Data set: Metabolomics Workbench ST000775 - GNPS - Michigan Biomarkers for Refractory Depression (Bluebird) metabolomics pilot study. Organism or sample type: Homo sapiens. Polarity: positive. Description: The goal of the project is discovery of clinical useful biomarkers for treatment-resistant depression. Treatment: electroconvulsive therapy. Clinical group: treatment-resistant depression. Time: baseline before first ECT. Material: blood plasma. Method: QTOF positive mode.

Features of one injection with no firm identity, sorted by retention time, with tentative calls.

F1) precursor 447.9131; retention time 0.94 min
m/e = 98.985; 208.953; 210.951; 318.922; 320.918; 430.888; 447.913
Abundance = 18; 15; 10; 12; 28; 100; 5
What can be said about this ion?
Reads as inorganic or metal-containing ion. Confidence 0.80.

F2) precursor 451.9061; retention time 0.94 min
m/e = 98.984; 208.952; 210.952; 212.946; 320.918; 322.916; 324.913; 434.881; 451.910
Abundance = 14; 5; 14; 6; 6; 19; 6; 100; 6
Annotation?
Reads as inorganic or metal-containing ion. Confidence 0.80.

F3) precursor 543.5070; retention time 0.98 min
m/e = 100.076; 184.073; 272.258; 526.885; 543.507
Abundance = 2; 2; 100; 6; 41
assignment = -; -; C16H34NO2+; -; C32H67N2O4+ (precursor)
Annotation?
Best ion formula, uncertain: C32H67N2O4+. Confidence 0.67.

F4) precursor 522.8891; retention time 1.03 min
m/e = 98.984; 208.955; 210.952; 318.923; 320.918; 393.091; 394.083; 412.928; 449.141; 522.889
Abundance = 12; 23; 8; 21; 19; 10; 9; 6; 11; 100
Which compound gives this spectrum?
Reads as inorganic or metal-containing ion. Confidence 0.80.

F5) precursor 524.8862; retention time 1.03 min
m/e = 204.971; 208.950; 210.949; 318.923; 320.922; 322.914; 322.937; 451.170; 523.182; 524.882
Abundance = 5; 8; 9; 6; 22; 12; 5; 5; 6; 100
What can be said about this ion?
Reads as inorganic or metal-containing ion. Confidence 0.80.

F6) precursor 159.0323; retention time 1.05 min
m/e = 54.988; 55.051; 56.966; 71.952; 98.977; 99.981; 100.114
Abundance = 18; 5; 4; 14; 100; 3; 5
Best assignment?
Reads as inorganic or metal-containing ion. Confidence 0.80.

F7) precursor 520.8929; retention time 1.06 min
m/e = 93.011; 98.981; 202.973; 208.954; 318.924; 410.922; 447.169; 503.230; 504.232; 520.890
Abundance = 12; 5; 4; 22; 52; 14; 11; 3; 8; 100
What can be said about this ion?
Reads as inorganic or metal-containing ion. Confidence 0.80.

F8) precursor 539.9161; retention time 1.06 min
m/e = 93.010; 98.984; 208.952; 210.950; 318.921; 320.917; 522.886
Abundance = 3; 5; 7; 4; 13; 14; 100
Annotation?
Reads as inorganic or metal-containing ion. Confidence 0.80.

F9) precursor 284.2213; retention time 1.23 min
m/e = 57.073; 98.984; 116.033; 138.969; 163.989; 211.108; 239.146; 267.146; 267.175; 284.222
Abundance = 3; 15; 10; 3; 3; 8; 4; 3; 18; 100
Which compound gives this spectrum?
Unknown.

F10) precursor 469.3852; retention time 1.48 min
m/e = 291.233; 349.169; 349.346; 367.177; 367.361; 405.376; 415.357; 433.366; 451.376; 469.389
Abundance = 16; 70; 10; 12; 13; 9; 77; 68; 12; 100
assignment = -; -; C24H45O+ (loss of C4H8O4); -; -; C27H49O2+ (loss of CH2O2 + H2O); C28H47O2+ (loss of 3 H2O); C28H49O3+ (loss of 2 H2O); C28H51O4+ (loss of H2O); C28H53O5+ (precursor)
Best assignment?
Ion C28H53O5+, likely [M+H]+ of C28H52O5; structure open. Confidence 0.84.

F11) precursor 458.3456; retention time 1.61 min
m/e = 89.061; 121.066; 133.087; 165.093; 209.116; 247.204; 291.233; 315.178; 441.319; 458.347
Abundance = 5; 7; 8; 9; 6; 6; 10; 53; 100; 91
assignment = -; C8H9O+; -; -; C12H17O3+; -; -; -; C25H45O6+ (loss of NH3); C25H48NO6+ (precursor)
Best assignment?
Best ion formula, uncertain: C25H48NO6+. This spectrum alone may not be enough to confirm it. Confidence 0.69.
Possible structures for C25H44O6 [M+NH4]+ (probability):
  CCCCCCCCCc1ccc(OCCOCCOCCOCCOCCO)cc1 (0.17)
  not listed (0.83)

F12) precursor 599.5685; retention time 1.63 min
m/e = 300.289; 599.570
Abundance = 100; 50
assignment = C18H38NO2+; C36H75N2O4+ (precursor)
Identity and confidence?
Best ion formula, uncertain: C36H75N2O4+. Confidence 0.76.

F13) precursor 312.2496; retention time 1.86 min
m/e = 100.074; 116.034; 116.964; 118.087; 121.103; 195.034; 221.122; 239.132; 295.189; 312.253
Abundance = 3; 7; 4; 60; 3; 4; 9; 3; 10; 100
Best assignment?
By mass alone: 118.087 C5H12NO2+.

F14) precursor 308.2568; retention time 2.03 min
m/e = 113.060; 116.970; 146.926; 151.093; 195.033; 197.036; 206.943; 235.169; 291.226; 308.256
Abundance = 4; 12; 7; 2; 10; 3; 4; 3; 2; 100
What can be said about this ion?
Best ion formula, uncertain: C17H35NNaO2+. Another ion of the same compound would help confirm this.

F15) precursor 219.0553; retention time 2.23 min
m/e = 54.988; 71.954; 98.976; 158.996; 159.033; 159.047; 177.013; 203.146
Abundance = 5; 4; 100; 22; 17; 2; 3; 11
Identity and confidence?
Reads as metal adduct ion. Confidence 0.60.

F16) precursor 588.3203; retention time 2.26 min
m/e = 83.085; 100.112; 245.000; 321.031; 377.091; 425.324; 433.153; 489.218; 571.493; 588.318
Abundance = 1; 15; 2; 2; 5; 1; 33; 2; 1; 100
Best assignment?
By mass alone: 100.112 C6H14N+. Formula candidates: C29H52NO7P2+, score 0.10.

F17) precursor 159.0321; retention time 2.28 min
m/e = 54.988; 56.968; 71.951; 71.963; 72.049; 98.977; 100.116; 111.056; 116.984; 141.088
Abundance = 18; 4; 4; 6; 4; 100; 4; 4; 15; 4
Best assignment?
Reads as inorganic or metal-containing ion. Confidence 0.80.

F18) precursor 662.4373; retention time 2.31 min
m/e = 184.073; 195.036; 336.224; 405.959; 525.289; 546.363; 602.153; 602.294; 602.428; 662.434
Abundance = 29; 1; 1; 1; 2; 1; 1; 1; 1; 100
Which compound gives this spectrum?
Formula candidates: C34H65NO9P+, score 0.27.

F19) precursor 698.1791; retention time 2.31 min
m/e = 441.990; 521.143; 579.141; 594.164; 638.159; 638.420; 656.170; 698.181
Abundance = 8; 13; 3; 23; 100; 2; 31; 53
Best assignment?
Neutral losses: C2H2O to 656.170, C2H4O2 to 638.159.

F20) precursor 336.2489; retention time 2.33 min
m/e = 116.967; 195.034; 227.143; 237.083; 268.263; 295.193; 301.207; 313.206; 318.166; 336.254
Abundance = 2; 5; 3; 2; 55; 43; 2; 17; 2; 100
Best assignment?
Best ion formula, uncertain: C20H34NO3+.

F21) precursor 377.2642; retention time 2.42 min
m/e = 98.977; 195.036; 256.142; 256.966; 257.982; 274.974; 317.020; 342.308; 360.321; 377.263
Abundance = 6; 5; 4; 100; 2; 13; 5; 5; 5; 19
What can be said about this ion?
Best ion formula, uncertain: C21H38NaO4+. Another ion of the same compound would help confirm this. Some main peaks are unassigned, so the spectrum may be mixed.

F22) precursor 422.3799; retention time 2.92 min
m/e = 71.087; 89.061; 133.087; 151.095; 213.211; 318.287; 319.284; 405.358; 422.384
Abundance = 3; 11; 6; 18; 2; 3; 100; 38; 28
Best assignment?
Neutral losses: NH3 to 405.358. By mass alone: 133.087 C6H13O3+.

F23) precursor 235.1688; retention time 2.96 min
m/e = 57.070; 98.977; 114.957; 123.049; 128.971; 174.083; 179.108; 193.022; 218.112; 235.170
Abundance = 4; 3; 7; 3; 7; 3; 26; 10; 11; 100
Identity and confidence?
[M+H]+ of C15H22O2, probably 3,5-Ditert-butyl-4-hydroxybenzaldehyde, CC(C)(C)c1cc(C=O)cc(C(C)(C)C)c1O.

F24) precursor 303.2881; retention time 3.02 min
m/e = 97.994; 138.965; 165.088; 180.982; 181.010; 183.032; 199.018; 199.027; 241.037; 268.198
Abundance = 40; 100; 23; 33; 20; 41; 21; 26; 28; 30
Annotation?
Unassigned.

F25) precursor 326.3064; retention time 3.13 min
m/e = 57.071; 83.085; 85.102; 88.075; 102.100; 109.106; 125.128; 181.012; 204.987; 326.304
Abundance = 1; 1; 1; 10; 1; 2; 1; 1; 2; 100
assignment = C4H9+; C6H11+; C6H13+; C4H10NO+; -; -; -; -; -; C20H40NO2+ (precursor)
What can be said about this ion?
Best ion formula, uncertain: C20H40NO2+. A better scan would help confirm this. Confidence 0.87.

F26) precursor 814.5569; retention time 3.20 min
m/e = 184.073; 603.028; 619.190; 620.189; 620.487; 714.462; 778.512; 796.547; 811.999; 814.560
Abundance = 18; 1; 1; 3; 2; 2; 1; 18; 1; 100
assignment = C5H15NO4P+; -; -; -; -; -; -; C44H79NO9P+ (loss of H2O); -; C44H81NO10P+ (precursor)
What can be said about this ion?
Best ion formula, uncertain: C44H81NO10P+. Confidence 0.83.

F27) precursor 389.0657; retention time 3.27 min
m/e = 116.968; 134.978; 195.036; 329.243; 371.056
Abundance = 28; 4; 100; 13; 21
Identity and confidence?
Possibly a dimer of the ion at 195.036. Neutral losses: H2O to 371.056. Formula candidates: C13H18N4O6PS+, score 0.35.

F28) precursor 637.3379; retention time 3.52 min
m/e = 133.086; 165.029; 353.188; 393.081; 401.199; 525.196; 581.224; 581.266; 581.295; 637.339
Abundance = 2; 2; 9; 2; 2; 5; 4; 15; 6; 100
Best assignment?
Unknown.

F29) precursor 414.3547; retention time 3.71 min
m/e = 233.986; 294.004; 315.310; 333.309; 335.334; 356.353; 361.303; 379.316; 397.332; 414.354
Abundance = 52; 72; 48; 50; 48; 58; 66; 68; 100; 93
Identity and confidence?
Best ion formula, uncertain: C24H48NO4+. A better scan would help confirm this.

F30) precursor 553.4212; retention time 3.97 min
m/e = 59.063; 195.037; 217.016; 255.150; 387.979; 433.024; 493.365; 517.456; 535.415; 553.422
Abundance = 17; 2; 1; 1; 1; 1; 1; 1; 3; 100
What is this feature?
Best ion formula, uncertain: C31H57N2O6+. Another ion of the same compound would help confirm this.

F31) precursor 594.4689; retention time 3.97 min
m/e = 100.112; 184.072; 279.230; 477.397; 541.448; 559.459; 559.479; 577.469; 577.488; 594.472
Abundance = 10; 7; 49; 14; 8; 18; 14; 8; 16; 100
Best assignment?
By mass alone: 100.112 C6H14N+.

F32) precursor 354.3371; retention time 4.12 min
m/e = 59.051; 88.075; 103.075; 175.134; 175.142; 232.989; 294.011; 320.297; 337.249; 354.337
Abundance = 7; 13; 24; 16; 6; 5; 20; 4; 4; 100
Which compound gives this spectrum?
By mass alone: 88.075 C4H10NO+.

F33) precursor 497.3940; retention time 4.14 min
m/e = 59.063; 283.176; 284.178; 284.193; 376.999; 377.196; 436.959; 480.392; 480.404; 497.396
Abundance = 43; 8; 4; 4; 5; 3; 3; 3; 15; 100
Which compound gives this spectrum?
Ion formula C28H53N2O5+; adduct and structure open. Another ion of the same compound would help confirm this.

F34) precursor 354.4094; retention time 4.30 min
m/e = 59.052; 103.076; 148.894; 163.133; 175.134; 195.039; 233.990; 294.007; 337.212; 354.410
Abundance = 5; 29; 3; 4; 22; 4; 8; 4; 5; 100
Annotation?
Not annotated.
